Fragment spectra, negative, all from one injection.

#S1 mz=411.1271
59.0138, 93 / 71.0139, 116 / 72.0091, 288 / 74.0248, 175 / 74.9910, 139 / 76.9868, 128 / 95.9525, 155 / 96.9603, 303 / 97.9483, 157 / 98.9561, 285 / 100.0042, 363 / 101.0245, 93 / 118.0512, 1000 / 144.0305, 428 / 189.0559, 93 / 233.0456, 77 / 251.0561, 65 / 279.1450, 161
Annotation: [M-H]- of C15H20N6O8; best candidate, uncertain: N6-Threonylcarbamoyladenosine, CC(O)C(NC(=O)Nc1ncnc2c1ncn2C1OC(CO)C(O)C1O)C(=O)O. CE 27.5.
Ranked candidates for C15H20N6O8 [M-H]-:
N6-Threonylcarbamoyladenosine, CC(O)C(NC(=O)Nc1ncnc2c1ncn2C1OC(CO)C(O)C1O)C(=O)O, p=0.62
something else, p=0.38
Annotated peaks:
m/z 59.0138 C2H3O2-
m/z 71.0139 C3H3O2-
m/z 72.0091 C2H2NO2-
m/z 74.0248 C2H4NO2-
m/z 100.0042 C3H2NO3-
m/z 101.0245 C4H5O3-
m/z 118.0512 C4H8NO3-
m/z 144.0305 C5H6NO4-
m/z 189.0559 C11H9O3-

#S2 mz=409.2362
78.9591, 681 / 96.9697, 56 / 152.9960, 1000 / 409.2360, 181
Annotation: Likely the lipid LPA 16:0 (C19H39O7P, [M-H]-). CE 27.5.
Annotated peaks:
m/z 78.9591 O3P-
m/z 96.9697 H2O4P-
m/z 152.9960 C3H6O5P-
m/z 409.2360 precursor

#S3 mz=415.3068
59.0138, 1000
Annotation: Ion C23H43O6-, likely [M-H]- of C23H44O6; structure open. CE 27.5.
Annotated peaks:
m/z 59.0138 C2H3O2-

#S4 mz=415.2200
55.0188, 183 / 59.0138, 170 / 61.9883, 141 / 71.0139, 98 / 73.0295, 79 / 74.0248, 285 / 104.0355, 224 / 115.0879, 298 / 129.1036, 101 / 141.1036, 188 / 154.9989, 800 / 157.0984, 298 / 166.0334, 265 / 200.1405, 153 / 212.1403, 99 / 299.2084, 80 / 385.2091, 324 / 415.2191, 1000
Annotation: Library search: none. No formula scored well. Mass differences fit CH2O to 385.2091, C8H13NO5 to 212.1403. Small ions: 157.0984 C7H13N2O2-, 141.1036 C7H13N2O-, 129.1036 C6H13N2O-, 115.0879 C5H11N2O-, 104.0355 C3H6NO3-, 74.0248 C2H4NO2-, 73.0295 C3H5O2-, 71.0139 C3H3O2-, 59.0138 C2H3O2-, 55.0188 C3H3O-. CE 27.5.

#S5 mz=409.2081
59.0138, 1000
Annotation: Ion formula probably C18H33O10-. CE 27.5.
Annotated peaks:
m/z 59.0138 C2H3O2-

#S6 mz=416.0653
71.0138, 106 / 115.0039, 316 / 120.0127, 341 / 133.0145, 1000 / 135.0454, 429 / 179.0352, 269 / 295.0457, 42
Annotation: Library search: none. Ranked ion formulas (unconfirmed): C16H18NO10S- (score 0.57, explains 86%). Top candidate: [M-H]- of C16H19NO10S. Under C16H18NO10S-: fragments: 295.0457 C13H11O8-, 179.0352 C9H7O4-, 135.0454 C8H7O2-, 133.0145 C4H5O5-, 120.0127 C3H6NO2S-, 115.0039 C4H3O4-, 71.0138 C3H3O2-. CE 27.5.

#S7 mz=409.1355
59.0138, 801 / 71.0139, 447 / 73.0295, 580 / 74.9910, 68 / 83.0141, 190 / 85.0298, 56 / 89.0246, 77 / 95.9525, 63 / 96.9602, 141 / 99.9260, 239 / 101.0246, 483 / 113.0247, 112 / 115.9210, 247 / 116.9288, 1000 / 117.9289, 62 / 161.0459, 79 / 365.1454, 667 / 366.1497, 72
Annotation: Reads as metal adduct ion. CE 27.5.

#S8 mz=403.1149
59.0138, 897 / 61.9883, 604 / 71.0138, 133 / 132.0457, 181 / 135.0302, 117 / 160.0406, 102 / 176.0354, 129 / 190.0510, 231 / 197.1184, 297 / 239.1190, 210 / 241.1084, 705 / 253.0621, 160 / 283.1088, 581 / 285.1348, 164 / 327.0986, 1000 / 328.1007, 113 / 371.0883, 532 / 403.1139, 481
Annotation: Ion formula probably C19H19N2O8-. CE 27.5.
Annotated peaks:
m/z 59.0138 C2H3O2-
m/z 71.0138 C3H3O2-
m/z 132.0457 C8H6NO-
m/z 135.0302 C4H7O5-
m/z 160.0406 C9H6NO2-
m/z 176.0354 C9H6NO3-
m/z 190.0510 C10H8NO3-
m/z 239.1190 C15H15N2O- loss of C4H4O7
m/z 253.0621 C14H9N2O3- loss of C5H10O5
m/z 283.1088 C16H15N2O3- loss of C3H4O5
m/z 327.0986 C17H15N2O5- loss of C2H4O3
m/z 371.0883 C18H15N2O7- loss of CH4O
m/z 403.1139 precursor

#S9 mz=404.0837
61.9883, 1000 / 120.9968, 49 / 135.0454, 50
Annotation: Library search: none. Ranked ion formulas (unconfirmed): C19H19ClN3O3S- (score 0.10, explains 95%). CE 27.5.

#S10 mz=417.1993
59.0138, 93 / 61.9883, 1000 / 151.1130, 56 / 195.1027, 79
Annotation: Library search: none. Ranked ion formulas (unconfirmed): C17H29N4O8- (score 0.25, explains 100%). Small ions: 151.1130 C10H15O-, 59.0138 C2H3O2-. CE 27.5.

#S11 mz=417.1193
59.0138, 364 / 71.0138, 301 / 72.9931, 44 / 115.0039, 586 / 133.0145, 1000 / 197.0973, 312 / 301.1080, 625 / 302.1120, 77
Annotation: Ion formula probably C21H21O9-. CE 27.5.
Annotated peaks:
m/z 59.0138 C2H3O2-
m/z 71.0138 C3H3O2-
m/z 72.9931 C2HO3-
m/z 115.0039 C4H3O4-
m/z 133.0145 C4H5O5-
m/z 197.0973 C14H13O-
m/z 301.1080 C17H17O5- loss of C4H4O4

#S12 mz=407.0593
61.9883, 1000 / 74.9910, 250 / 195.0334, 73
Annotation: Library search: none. Ranked ion formulas (unconfirmed): C14H19N2O8S2- (score 0.52, explains 100%). Under C14H19N2O8S2-: fragment formulas: 195.0334 C6H11O5S-, 74.9910 C2H3OS-. CE 27.5.

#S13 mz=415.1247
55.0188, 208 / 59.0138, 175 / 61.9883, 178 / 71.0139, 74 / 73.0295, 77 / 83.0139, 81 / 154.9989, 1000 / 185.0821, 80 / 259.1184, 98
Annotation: Ion formula probably C18H23O11-. CE 27.5.
Annotated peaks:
m/z 55.0188 C3H3O-
m/z 59.0138 C2H3O2-
m/z 71.0139 C3H3O2-
m/z 73.0295 C3H5O2-
m/z 83.0139 C4H3O2-
m/z 185.0821 C9H13O4-
m/z 259.1184 C12H19O6- loss of C6H4O5

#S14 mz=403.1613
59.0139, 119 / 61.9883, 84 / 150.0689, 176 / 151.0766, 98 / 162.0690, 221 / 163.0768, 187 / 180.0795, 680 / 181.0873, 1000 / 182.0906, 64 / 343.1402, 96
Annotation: Ion C18H27O10-, likely [M+CH3COO]- of C16H24O8; structure open. CE 27.5.
Ranked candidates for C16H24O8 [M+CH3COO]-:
Cc1cc(OC2OC(CO)C(O)C(O)C2O)c(C(C)CO)cc1O, p=0.15
something else, p=0.85
Annotated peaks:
m/z 59.0139 C2H3O2-
m/z 150.0689 C9H10O2-•
m/z 151.0766 C9H11O2-
m/z 162.0690 C10H10O2-•
m/z 163.0768 C10H11O2-
m/z 180.0795 C10H12O3-•
m/z 181.0873 C10H13O3-
m/z 343.1402 C16H23O8- loss of C2H4O2

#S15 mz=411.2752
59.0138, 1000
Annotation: Ion formula probably C23H39O6-. CE 27.5.
Annotated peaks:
m/z 59.0138 C2H3O2-

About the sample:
Source given for the study: Carica papaya
Acquired on: Q Exactive
Project: Reference metabolome of Carica papaya, several tissues, redundant spectra removed
